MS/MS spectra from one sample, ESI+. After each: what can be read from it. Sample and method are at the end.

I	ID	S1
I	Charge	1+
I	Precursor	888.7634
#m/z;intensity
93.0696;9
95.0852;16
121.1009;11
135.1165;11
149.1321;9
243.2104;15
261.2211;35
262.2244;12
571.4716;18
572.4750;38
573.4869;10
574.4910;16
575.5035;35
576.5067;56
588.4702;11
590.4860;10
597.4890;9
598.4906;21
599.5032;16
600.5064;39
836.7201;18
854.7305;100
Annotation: The ion is C55H102NO7+. Observed at 10.1 min. Energy setting: 35.

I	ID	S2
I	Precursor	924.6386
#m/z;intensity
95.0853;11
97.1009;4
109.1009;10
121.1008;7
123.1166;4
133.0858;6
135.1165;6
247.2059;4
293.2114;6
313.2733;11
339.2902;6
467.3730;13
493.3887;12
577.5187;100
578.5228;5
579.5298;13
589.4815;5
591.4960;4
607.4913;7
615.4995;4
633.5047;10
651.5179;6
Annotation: By mass alone: 135.1165 C10H15+, 133.0858 C6H13O3+, 121.1008 C9H13+, 109.1009 C8H13+, 95.0853 C7H11+. Observed at 10.1 min. Energy setting: 35.

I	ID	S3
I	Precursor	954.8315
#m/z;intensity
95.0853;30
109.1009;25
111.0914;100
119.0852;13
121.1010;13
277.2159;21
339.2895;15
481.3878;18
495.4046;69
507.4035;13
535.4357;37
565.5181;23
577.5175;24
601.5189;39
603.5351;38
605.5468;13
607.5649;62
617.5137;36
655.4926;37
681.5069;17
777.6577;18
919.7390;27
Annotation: By mass alone: 121.1010 C9H13+, 119.0852 C9H11+, 111.0914 C6H11N2+, 109.1009 C8H13+, 95.0853 C7H11+. The spectrum may be mixed. Observed at 10.2 min. Energy setting: 35.

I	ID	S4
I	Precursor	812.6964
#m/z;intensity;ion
95.0852;10;C7H11+
97.1009;13;C7H13+
109.1008;7;C8H13+
125.0957;15;C8H13O+
127.0750;5;C7H11O2+
171.1012;5;C9H15O3+
189.1118;15;C9H17O4+
227.1273;69;C12H19O4+
341.3043;4;C21H41O3+
437.3251;11;C26H45O5+
483.3682;5;C28H51O6+
511.3990;100;C30H55O6+
521.4561;22;C33H61O4+
523.4712;15;C33H63O4+
539.4311;6;C32H59O6+
549.4869;22;C35H65O4+
551.5016;6;C35H67O4+
577.5170;6;C37H69O4+
578.5213;9;
579.5258;15;
607.5652;48;C39H75O4+
777.6601;28;C48H89O7+ (loss of H2O + NH3)
Annotation: Best ion formula, uncertain: C48H94NO8+. Observed at 10.2 min. Energy setting: 35.

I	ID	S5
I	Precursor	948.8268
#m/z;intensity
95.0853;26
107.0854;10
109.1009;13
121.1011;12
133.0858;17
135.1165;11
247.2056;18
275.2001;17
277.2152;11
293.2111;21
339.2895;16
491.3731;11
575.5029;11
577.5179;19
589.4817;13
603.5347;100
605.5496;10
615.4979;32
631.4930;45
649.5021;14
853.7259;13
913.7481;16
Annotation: By mass alone: 135.1165 C10H15+, 133.0858 C6H13O3+, 121.1011 C9H13+, 109.1009 C8H13+, 107.0854 C8H11+, 95.0853 C7H11+. Observed at 10.2 min. Energy setting: 35.

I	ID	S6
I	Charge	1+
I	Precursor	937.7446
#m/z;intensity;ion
95.0851;2;C7H11+
109.1008;2;C8H13+
121.1007;1;C9H13+
335.2188;9;C18H32NaO4+
575.5050;1;
576.5056;1;
577.5182;2;C37H69O4+
578.5216;3;
592.4981;1;
603.5341;2;C39H71O4+
604.5372;3;
605.5463;2;C37H74NaO4+
606.5495;2;
617.5125;2;
618.5164;4;
619.5247;2;C37H72NaO5+
620.5306;4;
655.4900;14;
797.6224;1;C48H86NaO7+
884.7746;1;
919.7269;1;
937.7447;100;C57H102NaO8+ precursor
Annotation: Best ion formula, uncertain: C57H102NaO8+. Observed at 10.2 min. Energy setting: 35.

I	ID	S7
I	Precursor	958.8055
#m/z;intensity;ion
105.0697;9;C8H9+
119.0854;8;C9H11+
121.1008;18;C9H13+
135.1165;15;C10H15+
151.1116;11;C10H15O+
265.2524;13;C18H33O+
277.2157;32;C18H29O2+
293.2109;34;C18H29O3+
339.2893;18;C21H39O3+
493.3915;11;C33H51NO2+•
601.5190;89;C39H69O4+
603.5341;67;C39H71O4+
605.5477;9;C39H73O4+
613.4827;63;C39H65O5+
615.4980;55;C39H67O5+
629.5522;11;
631.4928;100;C39H67O6+
641.5116;22;C41H69O5+
755.6217;9;
895.7383;10;C57H99O7+ (loss of C2H9NO)
923.7617;10;
958.8000;54;C59H108NO8+ precursor
Annotation: Likely formula C59H104O8 ([M+NH4]+, ion C59H108NO8+). Class: Glycerolipids. Observed at 10.2 min. Energy setting: 35.

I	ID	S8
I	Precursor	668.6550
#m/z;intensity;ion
83.0853;4;C6H11+
85.1010;6;C6H13+
87.0440;5;C4H7O2+
89.0595;28;
90.0628;4;
133.0856;16;
177.1118;8;
221.1387;5;
232.2421;3;
252.2679;3;
264.2682;21;C18H34N+
265.2521;4;C18H33O+
270.2796;3;
282.2788;29;C18H36NO+
300.2894;18;C18H38NO2+
311.2960;3;
318.3006;8;C18H40NO3+
368.3890;6;C24H50NO+
632.6339;12;C42H82NO2+ (loss of 2 H2O)
650.5811;4;
650.6442;100;C42H84NO3+ (loss of H2O)
668.6547;38;C42H86NO4+ precursor
Annotation: A weak lead: Cer 42:0;O3, C42H85NO4, [M+H]+. The spectrum may be mixed. Observed at 10.1 min. Energy setting: 35.

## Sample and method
Source: Homo sapiens
Mass spectrometer: Obitrap ID-X Tribrid
Time: 2-10 days (fresh, pre-placement)
Decomposition stage: Fresh
Clinical group: deceased body donor
Material: tibial bone
Method: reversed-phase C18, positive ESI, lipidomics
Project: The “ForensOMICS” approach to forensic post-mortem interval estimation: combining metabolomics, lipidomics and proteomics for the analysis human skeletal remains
